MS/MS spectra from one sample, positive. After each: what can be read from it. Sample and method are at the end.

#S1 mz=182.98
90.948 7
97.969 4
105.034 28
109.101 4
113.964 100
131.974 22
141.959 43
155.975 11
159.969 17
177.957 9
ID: Likely inorganic or metal-containing ion. Retention time: 4.5 min.

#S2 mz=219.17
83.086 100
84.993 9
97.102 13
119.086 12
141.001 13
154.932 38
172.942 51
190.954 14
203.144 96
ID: Low-mass fragments fit 97.102 C7H13+, 83.086 C6H11+. No confident formula. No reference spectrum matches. Retention time: 4.6 min.

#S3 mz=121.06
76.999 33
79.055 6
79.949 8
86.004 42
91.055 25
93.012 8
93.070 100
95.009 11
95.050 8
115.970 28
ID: No confident formula. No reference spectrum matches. Retention time: 4.6 min.

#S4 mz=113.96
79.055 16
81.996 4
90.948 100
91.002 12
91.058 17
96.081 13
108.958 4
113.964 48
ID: No confident formula. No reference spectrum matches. Retention time: 4.7 min.

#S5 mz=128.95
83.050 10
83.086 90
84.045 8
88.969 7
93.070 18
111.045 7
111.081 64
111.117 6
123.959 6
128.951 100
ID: No confident formula. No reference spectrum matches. Retention time: 4.7 min.

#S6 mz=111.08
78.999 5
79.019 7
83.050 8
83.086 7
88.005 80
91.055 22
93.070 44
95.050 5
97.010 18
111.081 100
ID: Low-mass fragments fit 93.070 C7H9+, 83.086 C6H11+. No confident formula. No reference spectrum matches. Retention time: 4.7 min.

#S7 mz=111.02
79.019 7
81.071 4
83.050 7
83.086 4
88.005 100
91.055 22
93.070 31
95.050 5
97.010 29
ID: No confident formula. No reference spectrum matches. Retention time: 4.8 min.

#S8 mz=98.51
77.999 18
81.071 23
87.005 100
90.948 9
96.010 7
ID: No confident formula. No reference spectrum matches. Retention time: 4.8 min.

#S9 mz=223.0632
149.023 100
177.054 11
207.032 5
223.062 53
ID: Likely calcium adduct ion: CaC10H15O3+. Retention time: 5.1 min.

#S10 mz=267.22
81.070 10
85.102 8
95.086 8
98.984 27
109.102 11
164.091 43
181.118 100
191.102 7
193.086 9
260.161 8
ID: No confident formula. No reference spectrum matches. Retention time: 5.2 min.

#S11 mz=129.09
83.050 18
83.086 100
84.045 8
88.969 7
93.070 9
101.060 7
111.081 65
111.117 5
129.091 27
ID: Low-mass fragments fit 84.045 C4H6NO+, 83.086 C6H11+. No confident formula. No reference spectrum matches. Retention time: 5.2 min.

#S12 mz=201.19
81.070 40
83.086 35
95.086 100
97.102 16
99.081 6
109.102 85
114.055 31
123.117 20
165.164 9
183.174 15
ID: No confident formula. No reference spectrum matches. Retention time: 5.3 min.

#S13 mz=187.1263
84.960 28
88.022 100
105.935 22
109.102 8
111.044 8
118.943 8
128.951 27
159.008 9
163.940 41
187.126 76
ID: Low-mass fragments fit 109.102 C8H13+. No confident formula. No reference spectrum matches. Retention time: 5.3 min.

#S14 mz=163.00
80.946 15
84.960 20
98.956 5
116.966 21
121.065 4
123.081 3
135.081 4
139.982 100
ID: Likely inorganic or metal-containing ion. Retention time: 5.4 min.

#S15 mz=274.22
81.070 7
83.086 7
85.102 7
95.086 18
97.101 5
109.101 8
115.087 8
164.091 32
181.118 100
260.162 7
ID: Low-mass fragments fit 85.102 C6H13+, 83.086 C6H11+, 81.070 C6H9+. No confident formula. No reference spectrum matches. Retention time: 5.4 min.

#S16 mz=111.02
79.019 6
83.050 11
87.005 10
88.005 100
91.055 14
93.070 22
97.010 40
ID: No confident formula. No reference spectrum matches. Retention time: 5.5 min.

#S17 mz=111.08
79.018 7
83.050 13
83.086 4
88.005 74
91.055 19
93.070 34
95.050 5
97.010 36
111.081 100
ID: Low-mass fragments fit 93.070 C7H9+, 83.086 C6H11+. No confident formula. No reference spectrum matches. Retention time: 5.5 min.

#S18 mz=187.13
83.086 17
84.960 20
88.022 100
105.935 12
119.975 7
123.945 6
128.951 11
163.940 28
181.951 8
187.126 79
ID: No confident formula. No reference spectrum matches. Retention time: 5.6 min.

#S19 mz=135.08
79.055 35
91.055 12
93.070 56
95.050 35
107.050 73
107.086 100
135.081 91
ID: Low-mass fragments fit 93.070 C7H9+, 91.055 C7H7+, 79.055 C6H7+. No confident formula. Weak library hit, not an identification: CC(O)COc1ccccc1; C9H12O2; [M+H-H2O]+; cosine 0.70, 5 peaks. Retention time: 5.7 min.

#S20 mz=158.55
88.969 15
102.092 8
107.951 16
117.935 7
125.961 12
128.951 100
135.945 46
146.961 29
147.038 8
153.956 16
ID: Likely inorganic or metal-containing ion. Retention time: 5.8 min.

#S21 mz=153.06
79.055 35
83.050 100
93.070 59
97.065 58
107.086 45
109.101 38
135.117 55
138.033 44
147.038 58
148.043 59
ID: Low-mass fragments fit 79.055 C6H7+. No confident formula. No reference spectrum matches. Retention time: 5.8 min.

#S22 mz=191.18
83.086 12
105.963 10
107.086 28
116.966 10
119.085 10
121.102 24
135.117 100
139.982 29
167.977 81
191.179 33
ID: Low-mass fragments fit 83.086 C6H11+. No confident formula. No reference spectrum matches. Retention time: 5.9 min.

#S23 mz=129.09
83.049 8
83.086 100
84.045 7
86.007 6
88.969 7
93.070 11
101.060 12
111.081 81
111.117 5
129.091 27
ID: Low-mass fragments fit 84.045 C4H6NO+, 83.086 C6H11+. No confident formula. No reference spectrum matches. Retention time: 6.1 min.

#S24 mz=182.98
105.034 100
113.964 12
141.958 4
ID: Likely inorganic or metal-containing ion. Retention time: 6.2 min.

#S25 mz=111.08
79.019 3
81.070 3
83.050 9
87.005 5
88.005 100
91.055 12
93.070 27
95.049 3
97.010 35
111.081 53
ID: No confident formula. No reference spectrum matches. Retention time: 6.2 min.

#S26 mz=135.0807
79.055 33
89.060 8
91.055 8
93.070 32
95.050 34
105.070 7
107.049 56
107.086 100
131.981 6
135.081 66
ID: Low-mass fragments fit 93.070 C7H9+, 91.055 C7H7+, 79.055 C6H7+. No confident formula. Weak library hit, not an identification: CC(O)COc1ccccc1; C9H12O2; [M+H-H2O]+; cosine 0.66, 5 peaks. Retention time: 6.3 min.

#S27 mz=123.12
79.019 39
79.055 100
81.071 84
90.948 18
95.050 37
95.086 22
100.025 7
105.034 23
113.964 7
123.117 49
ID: No confident formula. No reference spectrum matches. Retention time: 6.4 min.

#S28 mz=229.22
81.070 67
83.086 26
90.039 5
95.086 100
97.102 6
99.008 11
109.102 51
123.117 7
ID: No confident formula. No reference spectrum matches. Retention time: 6.4 min.

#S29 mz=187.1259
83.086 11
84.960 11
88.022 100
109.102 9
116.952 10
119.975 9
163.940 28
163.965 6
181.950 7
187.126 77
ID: Low-mass fragments fit 109.102 C8H13+, 83.086 C6H11+. No confident formula. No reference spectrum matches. Retention time: 6.5 min.

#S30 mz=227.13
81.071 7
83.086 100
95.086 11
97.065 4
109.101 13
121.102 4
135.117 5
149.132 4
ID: Low-mass fragments fit 95.086 C7H11+, 83.086 C6H11+, 81.071 C6H9+. No confident formula. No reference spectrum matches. Retention time: 6.6 min.

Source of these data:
MS platform: Q Exactive
This injection: dose: 1 nM; material: mixture of 137 standard compounds; run type: standard; method: Q Exactive
Study: 137 Standarts QE No Background
MassIVE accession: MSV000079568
